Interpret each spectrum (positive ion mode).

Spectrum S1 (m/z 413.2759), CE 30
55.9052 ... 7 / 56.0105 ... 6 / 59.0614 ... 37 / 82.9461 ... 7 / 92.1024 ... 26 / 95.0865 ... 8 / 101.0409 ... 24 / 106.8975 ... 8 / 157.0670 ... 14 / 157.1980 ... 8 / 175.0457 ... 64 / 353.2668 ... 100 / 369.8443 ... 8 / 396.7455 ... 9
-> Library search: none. No formula scored well. Low-mass fragments fit 95.0865 C7H11+, 59.0614 C2H7N2+. Retention time: 1.9 min.

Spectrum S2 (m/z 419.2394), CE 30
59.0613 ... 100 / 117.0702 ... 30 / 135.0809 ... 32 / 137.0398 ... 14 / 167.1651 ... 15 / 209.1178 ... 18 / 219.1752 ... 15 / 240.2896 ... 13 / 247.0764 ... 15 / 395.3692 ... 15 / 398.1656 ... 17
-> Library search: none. Candidate ion formulas, none certain: C19H35N2O8+ 0.32. Low-mass fragments fit 117.0702 C9H9+, 59.0613 C2H7N2+. The spectrum may be mixed. Retention time: 2.0 min.

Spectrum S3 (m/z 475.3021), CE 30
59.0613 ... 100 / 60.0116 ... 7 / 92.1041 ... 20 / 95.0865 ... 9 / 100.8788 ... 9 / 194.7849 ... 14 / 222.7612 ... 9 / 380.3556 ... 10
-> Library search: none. No formula scored well. Low-mass fragments fit 95.0865 C7H11+, 59.0613 C2H7N2+. The spectrum may be mixed. Retention time: 2.0 min.

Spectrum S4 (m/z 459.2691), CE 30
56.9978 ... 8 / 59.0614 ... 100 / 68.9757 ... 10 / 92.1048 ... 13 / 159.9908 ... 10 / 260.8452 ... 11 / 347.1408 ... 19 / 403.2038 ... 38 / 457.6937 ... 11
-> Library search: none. No formula scored well. Low-mass fragments fit 59.0614 C2H7N2+, 56.9978 C2HO2+. Retention time: 2.1 min.

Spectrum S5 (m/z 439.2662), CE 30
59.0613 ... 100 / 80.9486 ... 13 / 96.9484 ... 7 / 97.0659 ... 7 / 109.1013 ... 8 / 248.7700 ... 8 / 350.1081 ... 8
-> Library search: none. Candidate ion formulas, none certain: C20H35N6O5+ 0.10. Low-mass fragments fit 109.1013 C8H13+, 97.0659 C6H9O+, 59.0613 C2H7N2+. The spectrum may be mixed. Retention time: 2.1 min.

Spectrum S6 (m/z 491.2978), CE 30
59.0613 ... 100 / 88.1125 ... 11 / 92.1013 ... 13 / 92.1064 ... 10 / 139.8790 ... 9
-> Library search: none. No formula scored well. Low-mass fragments fit 88.1125 C5H14N+, 59.0613 C2H7N2+. Retention time: 2.2 min.

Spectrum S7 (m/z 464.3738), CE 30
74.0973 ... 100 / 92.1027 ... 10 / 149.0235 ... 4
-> Ion formula probably C28H50NO4+. Retention time: 2.3 min.
Fragment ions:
  m/z 149.0235 C8H5O3+
  m/z 74.0973 C4H12N+

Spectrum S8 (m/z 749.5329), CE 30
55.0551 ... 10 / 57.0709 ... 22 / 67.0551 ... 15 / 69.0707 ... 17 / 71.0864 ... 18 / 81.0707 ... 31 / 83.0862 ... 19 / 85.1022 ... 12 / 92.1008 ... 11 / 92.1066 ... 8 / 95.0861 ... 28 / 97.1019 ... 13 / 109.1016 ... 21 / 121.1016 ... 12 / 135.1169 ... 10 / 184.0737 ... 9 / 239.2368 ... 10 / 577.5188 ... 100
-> Ion formula C40H78O10P+; adduct and structure open. Class: Glycerophospholipids. Retention time: 2.5 min.
Fragment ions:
  m/z 135.1169 C10H15+
  m/z 121.1016 C9H13+
  m/z 109.1016 C8H13+
  m/z 97.1019 C7H13+
  m/z 95.0861 C7H11+
  m/z 85.1022 C6H13+
  m/z 83.0862 C6H11+
  m/z 81.0707 C6H9+
  m/z 71.0864 C5H11+
  m/z 69.0707 C5H9+
  m/z 67.0551 C5H7+
  m/z 57.0709 C4H9+
  m/z 55.0551 C4H7+

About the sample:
Source: Homo sapiens
Acquired on: Thermo Q Exactive Orbitrap
Material: melanoma cells
Extract: methanol
Method: positive ion mode, C18 reversed phase
Strain: A375
Sample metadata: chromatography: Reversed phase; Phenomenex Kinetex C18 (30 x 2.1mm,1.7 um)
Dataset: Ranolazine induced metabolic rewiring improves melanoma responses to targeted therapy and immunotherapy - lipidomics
